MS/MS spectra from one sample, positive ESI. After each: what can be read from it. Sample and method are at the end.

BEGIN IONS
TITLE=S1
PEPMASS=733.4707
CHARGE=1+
57.0703 7 C4H9+
67.0546 4 C5H7+
71.0858 9 C5H11+
73.0287 5 C3H5O2+
79.0544 4 C6H7+
81.0699 7 C6H9+
85.1011 8 C6H13+
87.0441 21 C4H7O2+
89.0597 44 C4H9O2+
91.0542 5 C7H7+
93.0697 6 C7H9+
95.0855 6 C7H11+
107.0856 4 C8H11+
117.0699 4 C9H9+
119.0855 5 C9H11+
131.0704 4 C6H11O3+
133.0857 25
159.1169 4 C12H15+
171.1376 4 C10H19O2+
177.1115 6 C8H17O4+
447.3452 4 C26H48NaO4+
733.4708 100 precursor
END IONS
C36H70NaO13+; most likely C36H70O13 as [M+Na]+. No structure assigned. This ion alone may not settle the call. Confidence 0.74. It comes off at 7.4 min.

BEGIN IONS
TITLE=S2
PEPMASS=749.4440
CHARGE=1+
67.0546 26 C5H7+
71.0858 26 C5H11+
79.0544 19 C6H7+
81.0700 28 C6H9+
85.1012 18 C6H13+
87.0441 45 C4H7O2+
89.0597 100 C4H9O2+
91.0542 22 C7H7+
93.0698 25 C7H9+
95.0855 32 C7H11+
105.0698 16 C8H9+
107.0856 16 C8H11+
119.0856 20 C9H11+
121.1010 21 C9H13+
131.0855 21 C10H11+
133.0860 51
133.1009 21
135.1169 16 C10H15+
145.1010 22 C11H13+
177.1124 17 C8H17O4+
311.2718 32 C23H35+
371.2943 16 C25H39O2+
END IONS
C36H70KO13+; most likely C36H70O13 as [M+K]+. No structure assigned. This ion alone may not settle the call. Confidence 0.75. It comes off at 7.4 min.

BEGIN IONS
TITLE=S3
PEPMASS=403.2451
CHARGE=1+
57.0703 2 C4H9+
67.0543 5 C5H7+
69.0701 4 C5H9+
81.0701 9 C6H9+
83.0857 5 C6H11+
85.0284 4 C4H5O2+
86.0316 1
95.0855 16 C7H11+
97.1010 3 C7H13+
109.1012 10 C8H13+
121.1009 1 C9H13+
123.1168 7 C9H15+
127.1116 3 C8H15O+
135.1166 3 C10H15+
137.1327 2 C10H17+
207.2100 4 C15H27+
227.2005 3 C14H27O2+
247.2410 4 C18H31+
265.2526 2 C18H33O+
283.2616 5
284.2648 1
403.2444 100 precursor
END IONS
Tentative composition C22H36NaO5+. This scan alone may not settle the call. Confidence 0.74. It comes off at 7.4 min.

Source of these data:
Organism or sample type: Homo sapiens
Instrument: Q Exactive
Study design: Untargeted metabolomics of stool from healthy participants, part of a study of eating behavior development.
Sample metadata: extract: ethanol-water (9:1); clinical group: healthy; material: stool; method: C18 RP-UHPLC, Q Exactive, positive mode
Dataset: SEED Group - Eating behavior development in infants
Tags: Metabolomics
